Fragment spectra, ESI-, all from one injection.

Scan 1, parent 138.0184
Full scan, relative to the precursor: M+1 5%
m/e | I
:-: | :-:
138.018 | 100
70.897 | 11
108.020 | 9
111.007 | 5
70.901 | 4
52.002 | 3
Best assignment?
Likely inorganic or metal-containing ion. A better scan would help confirm this. Elutes at 1082 s. CE 21.5.

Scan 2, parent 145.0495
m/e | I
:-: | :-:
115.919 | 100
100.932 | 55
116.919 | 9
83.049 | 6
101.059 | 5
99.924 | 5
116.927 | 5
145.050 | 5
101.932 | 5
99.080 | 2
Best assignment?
Likely inorganic or metal-containing ion. The spectrum may be mixed. Elutes at 1078 s. CE 21.5.

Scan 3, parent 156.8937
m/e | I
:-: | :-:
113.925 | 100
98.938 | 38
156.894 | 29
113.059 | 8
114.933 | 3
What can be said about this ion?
Likely inorganic or metal-containing ion. The spectrum may be mixed. Elutes at 1080 s. CE 21.5.

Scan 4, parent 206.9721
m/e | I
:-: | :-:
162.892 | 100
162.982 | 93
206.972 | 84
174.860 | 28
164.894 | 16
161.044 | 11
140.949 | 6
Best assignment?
Likely inorganic or metal-containing ion. The spectrum may be mixed. Elutes at 1080 s. CE 21.5.

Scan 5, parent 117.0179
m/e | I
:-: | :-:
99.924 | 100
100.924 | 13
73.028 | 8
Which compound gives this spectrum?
Likely inorganic or metal-containing ion. The spectrum may be mixed. Elutes at 1080 s. CE 21.5.

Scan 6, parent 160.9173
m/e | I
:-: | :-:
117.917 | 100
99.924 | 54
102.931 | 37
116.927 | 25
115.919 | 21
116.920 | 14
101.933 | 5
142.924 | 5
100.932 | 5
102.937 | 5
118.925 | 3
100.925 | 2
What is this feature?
Likely inorganic or metal-containing ion. The spectrum may be mixed. Elutes at 1082 s. CE 21.5.

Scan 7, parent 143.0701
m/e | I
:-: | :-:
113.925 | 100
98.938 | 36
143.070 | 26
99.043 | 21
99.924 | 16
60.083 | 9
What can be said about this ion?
Likely inorganic or metal-containing ion. The spectrum may be mixed. Elutes at 1078 s. CE 21.5.

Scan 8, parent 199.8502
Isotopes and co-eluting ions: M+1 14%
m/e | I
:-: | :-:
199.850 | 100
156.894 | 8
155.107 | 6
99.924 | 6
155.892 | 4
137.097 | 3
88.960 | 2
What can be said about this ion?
Likely inorganic or metal-containing ion. Elutes at 1079 s. CE 21.5.

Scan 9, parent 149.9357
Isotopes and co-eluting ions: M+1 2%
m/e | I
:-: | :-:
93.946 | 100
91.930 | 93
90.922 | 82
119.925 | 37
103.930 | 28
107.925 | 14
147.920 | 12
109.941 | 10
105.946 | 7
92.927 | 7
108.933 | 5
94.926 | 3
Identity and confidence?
Likely inorganic or metal-containing ion. Elutes at 1081 s. CE 21.5.

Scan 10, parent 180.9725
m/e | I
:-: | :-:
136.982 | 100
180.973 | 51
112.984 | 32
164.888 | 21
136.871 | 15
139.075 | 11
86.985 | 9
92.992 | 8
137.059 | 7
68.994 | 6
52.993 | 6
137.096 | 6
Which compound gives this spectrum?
Likely inorganic or metal-containing ion. The spectrum may be mixed. Elutes at 1077 s. CE 21.5.

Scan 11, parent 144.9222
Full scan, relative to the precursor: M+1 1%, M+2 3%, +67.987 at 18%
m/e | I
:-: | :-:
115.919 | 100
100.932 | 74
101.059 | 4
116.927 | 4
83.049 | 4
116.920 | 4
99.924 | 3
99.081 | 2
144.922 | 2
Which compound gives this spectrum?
Likely inorganic or metal-containing ion. Elutes at 1080 s. CE 21.5.

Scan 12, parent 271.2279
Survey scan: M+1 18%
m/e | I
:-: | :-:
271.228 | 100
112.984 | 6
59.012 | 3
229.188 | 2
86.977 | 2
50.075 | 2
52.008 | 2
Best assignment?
Ion formula probably C16H31O3-. Elutes at 1078 s. CE 21.5.

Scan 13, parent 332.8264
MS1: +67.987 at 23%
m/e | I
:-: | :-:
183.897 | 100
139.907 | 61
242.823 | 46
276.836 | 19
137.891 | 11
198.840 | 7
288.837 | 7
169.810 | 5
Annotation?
Likely inorganic or metal-containing ion. Elutes at 1079 s. CE 21.5.

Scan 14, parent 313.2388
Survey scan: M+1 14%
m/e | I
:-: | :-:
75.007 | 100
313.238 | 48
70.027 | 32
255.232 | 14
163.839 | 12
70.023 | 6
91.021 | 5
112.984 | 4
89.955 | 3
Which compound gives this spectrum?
C18H33O4-; most likely C18H34O4 as [M-H]-. No structure assigned. Some main peaks are unassigned, so the spectrum may be mixed. Elutes at 1080 s. CE 21.5.

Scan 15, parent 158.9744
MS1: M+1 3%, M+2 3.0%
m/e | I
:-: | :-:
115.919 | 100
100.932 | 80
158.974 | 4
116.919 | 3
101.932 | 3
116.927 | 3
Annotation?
Likely inorganic or metal-containing ion. Elutes at 1078 s. CE 21.5.

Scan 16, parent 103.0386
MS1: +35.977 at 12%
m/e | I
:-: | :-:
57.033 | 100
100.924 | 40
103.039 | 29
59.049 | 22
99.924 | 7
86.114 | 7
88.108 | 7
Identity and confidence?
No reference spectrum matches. No formula scored well. Precursor loses CO2 to 59.049, CH2O2 to 57.033. Elutes at 1080 s. CE 21.5.

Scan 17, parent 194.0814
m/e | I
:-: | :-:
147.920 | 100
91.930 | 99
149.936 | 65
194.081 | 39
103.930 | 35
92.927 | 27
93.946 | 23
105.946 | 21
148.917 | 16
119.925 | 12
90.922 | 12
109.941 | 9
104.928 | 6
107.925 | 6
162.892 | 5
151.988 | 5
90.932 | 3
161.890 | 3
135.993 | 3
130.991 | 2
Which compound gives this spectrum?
Likely inorganic or metal-containing ion. The spectrum may be mixed. Elutes at 1078 s. CE 21.5.

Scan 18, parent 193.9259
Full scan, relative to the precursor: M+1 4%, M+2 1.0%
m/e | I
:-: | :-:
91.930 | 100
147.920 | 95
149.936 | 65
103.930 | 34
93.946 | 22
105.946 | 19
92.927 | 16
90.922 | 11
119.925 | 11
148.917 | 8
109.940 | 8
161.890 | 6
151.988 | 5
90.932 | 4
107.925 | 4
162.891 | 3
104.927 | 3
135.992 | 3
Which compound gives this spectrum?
Likely inorganic or metal-containing ion. Elutes at 1083 s. CE 21.5.

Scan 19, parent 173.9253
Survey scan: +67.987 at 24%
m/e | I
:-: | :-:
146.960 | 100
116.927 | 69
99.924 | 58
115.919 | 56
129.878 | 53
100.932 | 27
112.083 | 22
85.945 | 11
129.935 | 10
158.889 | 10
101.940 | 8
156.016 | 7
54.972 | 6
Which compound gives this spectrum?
Likely inorganic or metal-containing ion. Elutes at 1079 s. CE 21.5.

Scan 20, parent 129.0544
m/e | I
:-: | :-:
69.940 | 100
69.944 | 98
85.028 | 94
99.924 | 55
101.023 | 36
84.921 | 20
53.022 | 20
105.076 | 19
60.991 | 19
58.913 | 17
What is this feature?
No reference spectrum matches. No formula scored well. Precursor loses C2H4 to 101.023. The spectrum may be mixed. Elutes at 1078 s. CE 21.5.

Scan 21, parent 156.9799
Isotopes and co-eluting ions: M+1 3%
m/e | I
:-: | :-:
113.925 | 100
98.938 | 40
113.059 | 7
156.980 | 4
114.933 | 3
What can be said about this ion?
Likely inorganic or metal-containing ion. Elutes at 1083 s. CE 21.5.

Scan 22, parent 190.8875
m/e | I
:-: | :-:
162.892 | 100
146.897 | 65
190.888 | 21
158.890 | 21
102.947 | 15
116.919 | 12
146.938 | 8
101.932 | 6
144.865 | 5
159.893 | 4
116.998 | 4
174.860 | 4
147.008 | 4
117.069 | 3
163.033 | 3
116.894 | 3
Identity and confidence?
Likely inorganic or metal-containing ion. The spectrum may be mixed. Elutes at 1080 s. CE 21.5.

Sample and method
Organism or sample type: Solanum lycopersicum
Mass spectrometer: Thermo Q Exactive Plus Orbitrap
Method: C30 reversed phase, negative mode
Treatment: hypoxia (48 h waterlogging)
Strain: Moneymaker
Material: roots
Extract: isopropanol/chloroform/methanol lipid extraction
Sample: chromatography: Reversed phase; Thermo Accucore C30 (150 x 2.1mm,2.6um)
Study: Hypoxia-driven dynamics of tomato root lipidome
